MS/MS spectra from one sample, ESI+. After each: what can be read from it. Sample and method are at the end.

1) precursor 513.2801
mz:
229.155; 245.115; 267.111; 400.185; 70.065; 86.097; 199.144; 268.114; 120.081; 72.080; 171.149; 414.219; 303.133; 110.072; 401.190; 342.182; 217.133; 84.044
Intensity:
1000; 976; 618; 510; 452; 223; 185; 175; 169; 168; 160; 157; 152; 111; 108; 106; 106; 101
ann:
C11H21N2O3+; C11H13N6O+; -; C19H24N6O4+•; C4H8N+; C5H12N+; C10H19N2O2+; -; -; C4H10N+; C9H19N2O+; -; C16H19N2O4+; C5H8N3+; -; C19H24N3O3+ loss of C7H13N3O2; C13H17N2O+; C4H6NO+
ID: Best ion formula, uncertain: C26H37N6O5+. The call may need more than this one scan. It comes off at 4.4 min.
Possible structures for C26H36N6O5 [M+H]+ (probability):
Angiotensin I/II (5-8), CCC(C)C(N)C(=O)NC(Cc1cnc[nH]1)C(=O)N1CCCC1C(=O)NC(Cc1ccccc1)C(=O)O, p=24%
not listed, p=76%

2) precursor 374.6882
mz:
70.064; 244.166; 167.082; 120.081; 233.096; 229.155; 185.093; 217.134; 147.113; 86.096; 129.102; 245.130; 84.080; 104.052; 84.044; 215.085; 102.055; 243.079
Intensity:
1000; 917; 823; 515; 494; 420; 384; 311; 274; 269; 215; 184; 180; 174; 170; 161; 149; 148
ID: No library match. No confident formula. By mass alone: 167.082 C8H11N2O2+, 147.113 C6H15N2O2+, 129.102 C6H13N2O+, 102.055 C4H8NO2+, 86.096 C5H12N+. It comes off at 4.4 min.

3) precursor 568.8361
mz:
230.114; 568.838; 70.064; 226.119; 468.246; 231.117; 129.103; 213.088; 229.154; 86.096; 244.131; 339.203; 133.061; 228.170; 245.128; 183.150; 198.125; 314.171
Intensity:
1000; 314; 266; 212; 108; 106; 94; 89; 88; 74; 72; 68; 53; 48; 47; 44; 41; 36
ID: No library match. No confident formula. By mass alone: 129.103 C6H13N2O+, 86.096 C5H12N+. It comes off at 4.4 min.

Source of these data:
Sample origin: Burkholderia
Instrument: impact
Extract: solid-phase extraction
Medium: LB
Time: 48 h
Strain: Burkholderia dolosa AU1058
Title: Burkholderia trimethoprim LB
Keywords: Burkholderia, Trimethoprim
Accession: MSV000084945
